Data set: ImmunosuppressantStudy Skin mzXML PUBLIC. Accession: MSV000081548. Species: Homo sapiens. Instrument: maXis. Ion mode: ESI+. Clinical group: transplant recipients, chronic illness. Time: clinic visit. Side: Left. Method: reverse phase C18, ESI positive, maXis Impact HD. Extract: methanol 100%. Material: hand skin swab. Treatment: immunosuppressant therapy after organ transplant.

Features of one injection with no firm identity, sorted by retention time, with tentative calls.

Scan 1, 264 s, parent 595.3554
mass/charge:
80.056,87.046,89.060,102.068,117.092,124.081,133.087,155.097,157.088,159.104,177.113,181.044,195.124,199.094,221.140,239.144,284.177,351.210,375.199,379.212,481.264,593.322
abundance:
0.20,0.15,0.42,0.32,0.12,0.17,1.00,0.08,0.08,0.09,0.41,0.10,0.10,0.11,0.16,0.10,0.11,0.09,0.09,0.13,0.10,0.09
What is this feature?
By mass alone: 133.087 C6H13O3+, 117.092 C6H13O2+, 89.060 C4H9O2+. Possible markers: 133.087 (polyethylene glycol unit), 89.060 (polyethylene glycol unit).

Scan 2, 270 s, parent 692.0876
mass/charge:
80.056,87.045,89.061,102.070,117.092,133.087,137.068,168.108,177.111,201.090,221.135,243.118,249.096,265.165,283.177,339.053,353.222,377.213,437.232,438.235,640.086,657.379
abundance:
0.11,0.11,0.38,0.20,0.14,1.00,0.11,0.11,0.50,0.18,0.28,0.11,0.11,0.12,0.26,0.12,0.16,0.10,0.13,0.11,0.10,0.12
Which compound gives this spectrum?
By mass alone: 133.087 C6H13O3+, 117.092 C6H13O2+, 87.045 C4H7O2+. Possible markers: 133.087 (polyethylene glycol unit).

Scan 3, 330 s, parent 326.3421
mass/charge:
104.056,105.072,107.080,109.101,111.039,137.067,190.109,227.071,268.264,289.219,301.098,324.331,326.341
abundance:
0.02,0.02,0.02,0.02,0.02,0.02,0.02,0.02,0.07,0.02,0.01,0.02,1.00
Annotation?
Tentative composition C21H44NO+.

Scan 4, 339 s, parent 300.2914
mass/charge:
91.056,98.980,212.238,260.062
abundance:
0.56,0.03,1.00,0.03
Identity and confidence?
C18H38NO2+; most likely C18H37NO2 as [M+H]+. No structure assigned. A better scan would help confirm this. (p = 0.71).
Peak assignments: 212.238 = C14H30N+ loss of C4H8O2

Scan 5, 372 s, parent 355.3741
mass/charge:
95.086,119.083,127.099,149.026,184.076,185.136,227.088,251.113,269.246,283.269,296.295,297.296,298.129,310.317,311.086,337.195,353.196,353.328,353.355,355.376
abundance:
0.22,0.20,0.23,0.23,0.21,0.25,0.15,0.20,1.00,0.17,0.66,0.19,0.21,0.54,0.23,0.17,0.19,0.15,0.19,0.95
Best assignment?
Mass differences fit C2H7N to 310.317. By mass alone: 95.086 C7H11+.

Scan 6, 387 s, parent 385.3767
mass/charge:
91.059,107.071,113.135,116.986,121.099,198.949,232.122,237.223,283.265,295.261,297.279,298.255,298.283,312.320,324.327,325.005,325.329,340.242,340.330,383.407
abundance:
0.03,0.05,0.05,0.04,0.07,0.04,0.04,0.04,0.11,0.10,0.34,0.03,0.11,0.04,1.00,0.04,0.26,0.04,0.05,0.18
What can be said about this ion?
Tentative composition C23H49N2O2+. A better scan would help confirm this. (p = 0.74).
Peak assignments: 324.327 = C21H42NO+ loss of C2H7NO; 297.279 = C19H37O2+ loss of C4H12N2; 283.265 = C18H35O2+
Candidates for C23H48N2O2 [M+H]+, with the chance of each: 0.36 N,N-dimethyl-3-(octadecanoylamino)propan-1-amine oxide, CCCCCCCCCCCCCCCCCC(=O)NCCC[N+](C)(C)[O-]; 0.03 CC(C)CCCCCCCCCCCCCCC(=O)NCCC[N+](C)(C)[O-]; 0.61 none of these

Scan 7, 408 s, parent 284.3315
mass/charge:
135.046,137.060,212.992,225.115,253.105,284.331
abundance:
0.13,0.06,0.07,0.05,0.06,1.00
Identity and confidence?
Tentative composition C19H42N+.

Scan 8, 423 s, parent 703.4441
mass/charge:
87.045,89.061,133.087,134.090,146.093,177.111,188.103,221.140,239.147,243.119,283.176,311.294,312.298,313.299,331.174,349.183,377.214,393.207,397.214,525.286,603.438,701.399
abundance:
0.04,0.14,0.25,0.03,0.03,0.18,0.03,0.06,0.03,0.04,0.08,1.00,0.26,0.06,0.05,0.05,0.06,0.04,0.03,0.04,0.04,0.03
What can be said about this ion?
By mass alone: 133.087 C6H13O3+, 89.061 C4H9O2+. Possible markers: 133.087 (polyethylene glycol unit).
